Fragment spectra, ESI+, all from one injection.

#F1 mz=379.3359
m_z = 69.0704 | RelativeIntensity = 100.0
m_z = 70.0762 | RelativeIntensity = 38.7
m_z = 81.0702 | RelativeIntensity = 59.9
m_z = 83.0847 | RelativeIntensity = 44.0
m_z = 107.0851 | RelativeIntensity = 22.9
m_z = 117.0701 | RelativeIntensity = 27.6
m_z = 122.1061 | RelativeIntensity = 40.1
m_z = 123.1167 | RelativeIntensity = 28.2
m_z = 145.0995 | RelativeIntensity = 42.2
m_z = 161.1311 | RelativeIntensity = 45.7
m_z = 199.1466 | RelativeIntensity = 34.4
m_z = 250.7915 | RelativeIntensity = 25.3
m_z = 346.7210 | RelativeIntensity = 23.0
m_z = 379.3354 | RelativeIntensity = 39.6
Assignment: Tentative composition C28H43+. Eluted at 889 s.

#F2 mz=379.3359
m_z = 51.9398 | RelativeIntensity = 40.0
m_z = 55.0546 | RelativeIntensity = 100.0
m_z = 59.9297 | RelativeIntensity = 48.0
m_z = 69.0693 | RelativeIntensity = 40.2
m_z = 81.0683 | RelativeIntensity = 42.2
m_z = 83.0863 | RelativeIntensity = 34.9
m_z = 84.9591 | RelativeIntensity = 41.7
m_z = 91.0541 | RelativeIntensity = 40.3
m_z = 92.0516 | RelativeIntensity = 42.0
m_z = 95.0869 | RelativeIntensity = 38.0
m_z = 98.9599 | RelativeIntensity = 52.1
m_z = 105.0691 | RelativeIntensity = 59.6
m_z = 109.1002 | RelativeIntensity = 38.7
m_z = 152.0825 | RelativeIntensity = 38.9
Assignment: The ion is C28H43+. This scan alone may not settle the call. Some main peaks are unassigned, so the spectrum may be mixed. Eluted at 889 s.

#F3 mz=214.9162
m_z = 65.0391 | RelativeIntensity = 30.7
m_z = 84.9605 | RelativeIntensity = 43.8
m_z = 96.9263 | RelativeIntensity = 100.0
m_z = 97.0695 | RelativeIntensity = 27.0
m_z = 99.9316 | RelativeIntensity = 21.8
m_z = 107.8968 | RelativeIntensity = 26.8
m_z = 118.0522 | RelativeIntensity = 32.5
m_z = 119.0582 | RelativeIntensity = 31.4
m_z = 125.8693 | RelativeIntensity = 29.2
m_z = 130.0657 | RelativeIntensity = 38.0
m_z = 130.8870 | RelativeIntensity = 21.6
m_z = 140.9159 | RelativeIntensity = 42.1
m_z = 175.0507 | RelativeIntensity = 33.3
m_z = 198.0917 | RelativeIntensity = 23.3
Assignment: Reads as inorganic or metal-containing ion. This scan alone may not settle the call. Estimated probability 0.78. Eluted at 890 s.

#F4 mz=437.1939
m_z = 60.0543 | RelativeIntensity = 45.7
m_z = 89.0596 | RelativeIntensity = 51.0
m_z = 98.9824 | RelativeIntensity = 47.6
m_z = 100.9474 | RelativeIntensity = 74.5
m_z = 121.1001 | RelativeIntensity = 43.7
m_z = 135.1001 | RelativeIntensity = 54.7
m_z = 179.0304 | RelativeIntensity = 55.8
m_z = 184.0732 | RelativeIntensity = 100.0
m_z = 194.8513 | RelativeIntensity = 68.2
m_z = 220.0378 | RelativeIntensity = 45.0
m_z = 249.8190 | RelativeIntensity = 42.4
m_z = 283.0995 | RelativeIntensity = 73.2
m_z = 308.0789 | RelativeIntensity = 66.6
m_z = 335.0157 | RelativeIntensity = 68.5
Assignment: By mass alone: 89.0596 C4H9O2+. Often a marker: 89.0596 (polyethylene glycol unit); isomers are possible. Eluted at 890 s.

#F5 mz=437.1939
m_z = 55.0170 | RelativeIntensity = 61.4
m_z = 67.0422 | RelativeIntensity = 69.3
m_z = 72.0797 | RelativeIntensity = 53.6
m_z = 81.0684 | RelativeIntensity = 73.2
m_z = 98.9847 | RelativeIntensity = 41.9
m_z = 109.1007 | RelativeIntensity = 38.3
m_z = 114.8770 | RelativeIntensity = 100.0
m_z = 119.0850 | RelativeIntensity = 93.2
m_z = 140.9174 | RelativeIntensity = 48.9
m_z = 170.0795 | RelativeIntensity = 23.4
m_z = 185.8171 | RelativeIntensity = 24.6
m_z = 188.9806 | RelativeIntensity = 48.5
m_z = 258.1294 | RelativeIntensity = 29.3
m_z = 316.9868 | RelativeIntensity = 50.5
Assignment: Tentative composition C24H30NaO6+. This scan alone may not settle the call. Some main peaks are unassigned, so the spectrum may be mixed. Eluted at 891 s.

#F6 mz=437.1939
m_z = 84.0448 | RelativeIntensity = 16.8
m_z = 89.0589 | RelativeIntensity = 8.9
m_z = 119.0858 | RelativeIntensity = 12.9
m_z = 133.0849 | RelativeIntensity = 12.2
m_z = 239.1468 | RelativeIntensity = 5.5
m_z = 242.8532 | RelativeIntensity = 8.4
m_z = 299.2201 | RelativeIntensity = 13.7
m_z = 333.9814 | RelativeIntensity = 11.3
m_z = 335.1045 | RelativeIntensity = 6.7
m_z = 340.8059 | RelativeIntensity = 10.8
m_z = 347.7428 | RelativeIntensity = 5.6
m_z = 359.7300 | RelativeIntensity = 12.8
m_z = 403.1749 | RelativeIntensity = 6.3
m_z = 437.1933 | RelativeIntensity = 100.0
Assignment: Tentative composition C24H30NaO6+. This scan alone may not settle the call. Eluted at 892 s.

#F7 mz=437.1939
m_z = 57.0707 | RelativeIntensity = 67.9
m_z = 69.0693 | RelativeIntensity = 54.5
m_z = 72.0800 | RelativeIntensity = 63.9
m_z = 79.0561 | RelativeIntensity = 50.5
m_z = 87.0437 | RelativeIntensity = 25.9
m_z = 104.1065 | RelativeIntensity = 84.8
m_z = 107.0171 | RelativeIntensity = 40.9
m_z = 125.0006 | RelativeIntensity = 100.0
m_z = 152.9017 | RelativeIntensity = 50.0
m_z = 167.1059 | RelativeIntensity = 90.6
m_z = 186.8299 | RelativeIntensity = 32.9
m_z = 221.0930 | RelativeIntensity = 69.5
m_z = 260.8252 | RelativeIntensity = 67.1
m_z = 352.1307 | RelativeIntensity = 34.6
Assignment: Tentative composition C24H30NaO6+. This scan alone may not settle the call. Eluted at 893 s.

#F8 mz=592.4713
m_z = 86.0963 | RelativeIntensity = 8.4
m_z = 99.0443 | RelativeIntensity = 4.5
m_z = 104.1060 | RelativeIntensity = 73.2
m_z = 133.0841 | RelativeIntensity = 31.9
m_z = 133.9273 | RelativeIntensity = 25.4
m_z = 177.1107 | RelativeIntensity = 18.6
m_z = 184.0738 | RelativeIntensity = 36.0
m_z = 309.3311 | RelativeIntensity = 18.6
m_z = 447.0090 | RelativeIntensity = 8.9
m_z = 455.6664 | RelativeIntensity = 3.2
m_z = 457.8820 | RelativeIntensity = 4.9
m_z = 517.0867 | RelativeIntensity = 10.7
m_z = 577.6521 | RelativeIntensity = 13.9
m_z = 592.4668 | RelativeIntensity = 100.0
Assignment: Likely the lipid LPC O-24:1 (C32H66NO6P, [M+H]+). Eluted at 894 s.

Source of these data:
Species: Tunicata
Instrument: 6545 Q-TOF LC/MS
Preparation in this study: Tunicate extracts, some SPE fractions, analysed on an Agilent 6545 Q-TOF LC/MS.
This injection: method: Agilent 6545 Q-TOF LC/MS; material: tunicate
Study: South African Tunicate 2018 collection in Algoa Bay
